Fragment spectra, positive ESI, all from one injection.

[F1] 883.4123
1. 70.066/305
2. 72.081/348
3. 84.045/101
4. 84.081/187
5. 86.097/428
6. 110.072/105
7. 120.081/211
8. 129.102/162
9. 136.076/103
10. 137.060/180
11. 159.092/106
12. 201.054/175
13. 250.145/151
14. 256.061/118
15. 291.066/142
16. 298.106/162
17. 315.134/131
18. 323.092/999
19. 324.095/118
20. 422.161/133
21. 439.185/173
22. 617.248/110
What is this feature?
Low-mass fragments fit 120.081 C8H10N+, 86.097 C5H12N+, 84.081 C5H10N+, 72.081 C4H10N+, 70.066 C4H8N+. Commonly read as 120.081 (phenylalanine immonium), 86.097 (leucine or isoleucine immonium), 84.081 (lysine or pipecolate immonium), though other structures fit. No confident formula. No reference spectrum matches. RT = 3.9 min

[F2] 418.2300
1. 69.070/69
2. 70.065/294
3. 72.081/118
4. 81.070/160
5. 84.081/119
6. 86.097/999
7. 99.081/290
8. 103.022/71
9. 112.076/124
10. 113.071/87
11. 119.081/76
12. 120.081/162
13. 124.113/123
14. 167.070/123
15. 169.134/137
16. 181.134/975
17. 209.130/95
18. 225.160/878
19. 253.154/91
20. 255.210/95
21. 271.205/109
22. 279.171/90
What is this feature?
Low-mass fragments fit 120.081 C8H10N+, 99.081 C6H11O+, 86.097 C5H12N+, 81.070 C6H9+, 70.065 C4H8N+. Commonly read as 120.081 (phenylalanine immonium), 86.097 (leucine or isoleucine immonium), 70.065 (proline immonium), though other structures fit. Tentative formulas, best first: C17H32N5O7+ (score 0.20, explains 93%). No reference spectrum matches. RT = 4.0 min

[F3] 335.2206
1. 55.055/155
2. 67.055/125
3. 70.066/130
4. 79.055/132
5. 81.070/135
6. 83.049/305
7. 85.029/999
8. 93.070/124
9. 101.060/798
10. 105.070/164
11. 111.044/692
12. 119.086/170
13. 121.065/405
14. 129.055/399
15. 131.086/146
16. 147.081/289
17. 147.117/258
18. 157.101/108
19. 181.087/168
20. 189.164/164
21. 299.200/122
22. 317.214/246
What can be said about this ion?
Mass differences fit 2 H2O to 299.200, C6H10O4 to 189.164. Low-mass fragments fit 129.055 C6H9O3+, 121.065 C8H9O+, 111.044 C6H7O2+, 101.060 C5H9O2+, 85.029 C4H5O2+. No confident formula. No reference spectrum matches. RT = 3.9 min

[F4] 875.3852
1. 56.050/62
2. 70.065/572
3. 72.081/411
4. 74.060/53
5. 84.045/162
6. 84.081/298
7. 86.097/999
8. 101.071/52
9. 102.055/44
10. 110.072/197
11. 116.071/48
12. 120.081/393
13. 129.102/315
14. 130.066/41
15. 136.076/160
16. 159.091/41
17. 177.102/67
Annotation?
Low-mass fragments fit 129.102 C6H13N2O+, 120.081 C8H10N+, 86.097 C5H12N+, 72.081 C4H10N+, 70.065 C4H8N+. Commonly read as 120.081 (phenylalanine immonium), 86.097 (leucine or isoleucine immonium), 70.065 (proline immonium), though other structures fit. No confident formula. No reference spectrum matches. RT = 3.9 min

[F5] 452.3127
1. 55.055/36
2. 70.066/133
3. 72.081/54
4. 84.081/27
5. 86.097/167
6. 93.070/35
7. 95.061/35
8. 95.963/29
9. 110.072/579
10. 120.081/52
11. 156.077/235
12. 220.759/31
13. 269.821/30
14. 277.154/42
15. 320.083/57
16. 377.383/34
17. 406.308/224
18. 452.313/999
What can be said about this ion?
Mass differences fit CH2O2 to 406.308. Ion formula probably C24H42N3O5+. RT = 4.0 min.
Possible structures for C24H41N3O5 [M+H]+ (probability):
  O=C(O)CCCCCCCCCCCCCCCCC(=O)NC(Cc1cnc[nH]1)C(=O)O (in silico): 0.21
  other: 0.79

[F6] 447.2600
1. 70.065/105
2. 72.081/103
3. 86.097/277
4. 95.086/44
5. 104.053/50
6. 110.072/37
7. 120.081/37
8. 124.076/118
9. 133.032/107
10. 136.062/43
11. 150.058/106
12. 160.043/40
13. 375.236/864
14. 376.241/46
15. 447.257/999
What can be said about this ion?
Low-mass fragments fit 124.076 C7H10NO+, 95.086 C7H11+, 86.097 C5H12N+, 72.081 C4H10N+, 70.065 C4H8N+. Commonly read as 86.097 (leucine or isoleucine immonium), though other structures fit. No confident formula. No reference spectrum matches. RT = 4.0 min

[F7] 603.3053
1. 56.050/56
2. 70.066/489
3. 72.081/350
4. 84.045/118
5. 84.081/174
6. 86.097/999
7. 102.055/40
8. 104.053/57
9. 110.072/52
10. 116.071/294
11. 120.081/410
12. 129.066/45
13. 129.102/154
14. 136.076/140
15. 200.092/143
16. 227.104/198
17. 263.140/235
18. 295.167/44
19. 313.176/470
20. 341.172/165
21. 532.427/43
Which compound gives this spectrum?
C30H43N4O9+; most likely C30H42N4O9 as [M+H]+. No structure assigned. A better scan would help confirm this. RT = 4.0 min

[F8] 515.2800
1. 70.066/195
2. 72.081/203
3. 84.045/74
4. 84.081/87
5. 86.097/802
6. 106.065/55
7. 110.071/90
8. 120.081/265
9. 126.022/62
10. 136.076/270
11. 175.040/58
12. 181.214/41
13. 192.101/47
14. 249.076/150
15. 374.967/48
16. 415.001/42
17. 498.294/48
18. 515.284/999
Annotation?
Low-mass fragments fit 136.076 C8H10NO+, 120.081 C8H10N+, 86.097 C5H12N+, 72.081 C4H10N+, 70.066 C4H8N+. Commonly read as 136.076 (tyrosine immonium), 120.081 (phenylalanine immonium), 86.097 (leucine or isoleucine immonium), though other structures fit. No confident formula. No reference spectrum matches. RT = 4.0 min

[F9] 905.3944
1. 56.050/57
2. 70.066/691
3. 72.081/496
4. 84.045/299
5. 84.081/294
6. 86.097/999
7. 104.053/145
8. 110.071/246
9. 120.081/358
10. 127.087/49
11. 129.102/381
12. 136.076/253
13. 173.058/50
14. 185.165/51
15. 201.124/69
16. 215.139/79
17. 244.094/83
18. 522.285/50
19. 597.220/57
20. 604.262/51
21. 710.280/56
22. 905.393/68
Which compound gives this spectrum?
Low-mass fragments fit 129.102 C6H13N2O+, 120.081 C8H10N+, 86.097 C5H12N+, 72.081 C4H10N+, 70.066 C4H8N+. Commonly read as 120.081 (phenylalanine immonium), 86.097 (leucine or isoleucine immonium), 70.066 (proline immonium), though other structures fit. No confident formula. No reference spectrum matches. RT = 3.9 min

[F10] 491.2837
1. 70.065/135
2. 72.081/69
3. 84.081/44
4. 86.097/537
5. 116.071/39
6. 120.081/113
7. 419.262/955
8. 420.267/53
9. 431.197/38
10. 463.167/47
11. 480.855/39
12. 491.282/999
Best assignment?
Ion formula probably C23H40N4NaO6+. Another ion of the same compound would help confirm this. RT = 4.0 min

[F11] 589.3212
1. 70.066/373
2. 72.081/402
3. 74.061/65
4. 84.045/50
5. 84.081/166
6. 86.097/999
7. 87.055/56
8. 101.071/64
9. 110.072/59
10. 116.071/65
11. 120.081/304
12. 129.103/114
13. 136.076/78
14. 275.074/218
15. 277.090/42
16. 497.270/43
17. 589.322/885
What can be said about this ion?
Low-mass fragments fit 120.081 C8H10N+, 86.097 C5H12N+, 84.081 C5H10N+, 72.081 C4H10N+, 70.066 C4H8N+. Commonly read as 120.081 (phenylalanine immonium), 86.097 (leucine or isoleucine immonium), 84.081 (lysine or pipecolate immonium), though other structures fit. No confident formula. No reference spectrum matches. RT = 4.0 min

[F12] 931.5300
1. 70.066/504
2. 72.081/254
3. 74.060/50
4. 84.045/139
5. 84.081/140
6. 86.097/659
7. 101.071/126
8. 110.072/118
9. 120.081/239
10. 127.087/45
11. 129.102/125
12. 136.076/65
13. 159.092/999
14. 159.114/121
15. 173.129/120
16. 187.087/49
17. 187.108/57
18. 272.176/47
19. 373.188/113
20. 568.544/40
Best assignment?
Low-mass fragments fit 159.092 C10H11N2+, 120.081 C8H10N+, 86.097 C5H12N+, 72.081 C4H10N+, 70.066 C4H8N+. Commonly read as 159.092 (tryptophan immonium), 120.081 (phenylalanine immonium), 86.097 (leucine or isoleucine immonium), though other structures fit. No confident formula. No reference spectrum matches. RT = 3.9 min

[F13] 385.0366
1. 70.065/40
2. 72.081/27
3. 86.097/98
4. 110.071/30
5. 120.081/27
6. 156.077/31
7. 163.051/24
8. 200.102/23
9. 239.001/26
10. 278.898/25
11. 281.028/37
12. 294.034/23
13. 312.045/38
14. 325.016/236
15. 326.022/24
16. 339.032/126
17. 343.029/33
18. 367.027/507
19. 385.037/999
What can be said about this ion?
Mass differences fit H2O to 367.027, CH2O2 to 339.032, C2H4O2 to 325.016. Low-mass fragments fit 156.077 C6H10N3O2+, 120.081 C8H10N+, 110.071 C5H8N3+, 86.097 C5H12N+, 70.065 C4H8N+. Commonly read as 86.097 (leucine or isoleucine immonium), though other structures fit. Tentative formulas, best first: C14H14ClN4O5S+ (score 0.22, explains 89%). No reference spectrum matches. RT = 3.9 min

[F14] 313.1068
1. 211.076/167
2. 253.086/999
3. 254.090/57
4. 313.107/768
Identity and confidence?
Mass differences fit C2H4O2 to 253.086. Assigned ions: 253.086 C16H13O3+, 211.076 C14H11O2+. Ion formula probably C18H17O5+. RT = 3.9 min.
Possible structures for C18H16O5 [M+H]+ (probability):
  Combretastatin D-1, O=C1CCc2ccc(O)c(c2)Oc2ccc(cc2)C2OC2CO1: 0.26
  O=C1CCc2ccc(O)c(c2)Oc2cccc(c2)C2OC2CO1: 0.04
  other: 0.70

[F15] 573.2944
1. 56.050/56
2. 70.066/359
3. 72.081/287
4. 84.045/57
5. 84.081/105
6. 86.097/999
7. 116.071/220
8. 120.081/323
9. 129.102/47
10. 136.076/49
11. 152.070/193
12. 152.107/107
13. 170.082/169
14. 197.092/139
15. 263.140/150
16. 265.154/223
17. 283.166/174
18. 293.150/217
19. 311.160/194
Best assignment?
Low-mass fragments fit 120.081 C8H10N+, 116.071 C5H10NO2+, 86.097 C5H12N+, 72.081 C4H10N+, 70.066 C4H8N+. Commonly read as 120.081 (phenylalanine immonium), 86.097 (leucine or isoleucine immonium), 70.066 (proline immonium), though other structures fit. No confident formula. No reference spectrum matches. RT = 4.0 min

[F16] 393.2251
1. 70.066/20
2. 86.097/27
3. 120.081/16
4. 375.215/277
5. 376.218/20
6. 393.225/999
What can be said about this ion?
Mass differences fit H2O to 375.215. Likely 6-keto-PGF1a, CCCCCC(O)C=CC1C(O)CC(O)C1CC(=O)CCCCC(=O)O (C20H34O6, [M+Na]+). RT = 3.9 min.
Possible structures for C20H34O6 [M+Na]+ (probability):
  6-keto-PGF1a, CCCCCC(O)C=CC1C(O)CC(O)C1CC(=O)CCCCC(=O)O: 0.71
  grayanotoxin III, CC1(O)CC23CC(O)C4(O)C(CC(O)C4(C)C)C(C)(O)C2CCC1C3O: 0.05
  CC1(O)CC23CC1CCC2C(C)(O)C1CC(O)C(C)(C)C1(O)C(O)C3O: 0.04
  Kalmanol, CC1(O)CC2(O)CC(O)C3(O)C(CC(O)C3(C)C)C(C)(O)C3CCC1C32: 0.03
  other: 0.17

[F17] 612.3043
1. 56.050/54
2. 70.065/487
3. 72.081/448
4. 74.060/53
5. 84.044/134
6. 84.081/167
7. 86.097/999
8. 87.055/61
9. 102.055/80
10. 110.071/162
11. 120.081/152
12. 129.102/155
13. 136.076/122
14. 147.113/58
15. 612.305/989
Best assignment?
Low-mass fragments fit 110.071 C5H8N3+, 86.097 C5H12N+, 84.081 C5H10N+, 72.081 C4H10N+, 70.065 C4H8N+. Commonly read as 110.071 (histidine immonium), 86.097 (leucine or isoleucine immonium), 84.081 (lysine or pipecolate immonium), though other structures fit. No confident formula. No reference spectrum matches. RT = 3.8 min

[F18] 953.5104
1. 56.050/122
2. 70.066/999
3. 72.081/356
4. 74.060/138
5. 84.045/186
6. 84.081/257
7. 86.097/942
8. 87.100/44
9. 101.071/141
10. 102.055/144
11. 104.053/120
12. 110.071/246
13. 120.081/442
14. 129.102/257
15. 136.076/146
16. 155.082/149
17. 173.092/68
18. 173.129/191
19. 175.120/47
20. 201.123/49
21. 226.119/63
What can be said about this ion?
Ion formula probably C44H70N10NaO12+. Another ion of the same compound would help confirm this. RT = 3.8 min

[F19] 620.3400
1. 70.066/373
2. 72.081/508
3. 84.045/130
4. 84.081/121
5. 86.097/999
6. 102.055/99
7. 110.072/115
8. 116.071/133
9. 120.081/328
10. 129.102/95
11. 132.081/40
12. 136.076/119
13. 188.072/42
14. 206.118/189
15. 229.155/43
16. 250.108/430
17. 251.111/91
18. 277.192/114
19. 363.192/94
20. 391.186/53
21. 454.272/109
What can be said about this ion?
Low-mass fragments fit 120.081 C8H10N+, 116.071 C5H10NO2+, 86.097 C5H12N+, 72.081 C4H10N+, 70.066 C4H8N+. Commonly read as 120.081 (phenylalanine immonium), 86.097 (leucine or isoleucine immonium), 70.066 (proline immonium), though other structures fit. No confident formula. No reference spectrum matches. RT = 3.9 min

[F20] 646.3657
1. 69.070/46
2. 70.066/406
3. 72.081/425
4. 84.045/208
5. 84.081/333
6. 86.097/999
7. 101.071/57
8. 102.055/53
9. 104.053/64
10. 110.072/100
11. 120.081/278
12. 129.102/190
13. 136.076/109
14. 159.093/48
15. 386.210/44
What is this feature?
Low-mass fragments fit 120.081 C8H10N+, 86.097 C5H12N+, 84.081 C5H10N+, 72.081 C4H10N+, 70.066 C4H8N+. Commonly read as 120.081 (phenylalanine immonium), 86.097 (leucine or isoleucine immonium), 84.081 (lysine or pipecolate immonium), though other structures fit. No confident formula. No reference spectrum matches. RT = 4.0 min

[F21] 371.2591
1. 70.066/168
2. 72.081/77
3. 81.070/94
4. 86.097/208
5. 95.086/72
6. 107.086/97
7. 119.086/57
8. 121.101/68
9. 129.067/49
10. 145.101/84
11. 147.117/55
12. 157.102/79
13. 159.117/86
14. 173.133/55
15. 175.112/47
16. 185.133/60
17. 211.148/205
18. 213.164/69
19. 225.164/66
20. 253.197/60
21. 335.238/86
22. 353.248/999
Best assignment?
Low-mass fragments fit 159.117 C12H15+, 107.086 C8H11+, 86.097 C5H12N+, 81.070 C6H9+, 70.066 C4H8N+. Commonly read as 86.097 (leucine or isoleucine immonium), 70.066 (proline immonium), though other structures fit. No confident formula. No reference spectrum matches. RT = 3.9 min

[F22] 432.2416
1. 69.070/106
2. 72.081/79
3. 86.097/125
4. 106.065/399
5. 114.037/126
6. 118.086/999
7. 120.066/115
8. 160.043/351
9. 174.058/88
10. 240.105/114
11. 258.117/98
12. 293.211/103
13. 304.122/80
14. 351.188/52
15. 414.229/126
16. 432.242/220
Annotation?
Ion formula probably C21H38NO6S+. A better scan would help confirm this. RT = 4.0 min

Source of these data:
Species: Mus musculus
Mass spectrometer: Q Exactive
Method: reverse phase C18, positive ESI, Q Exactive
Material: caecum
Extract: methanol-water (1:1)
Data set: ABX 3D Mouse Plates 1-16
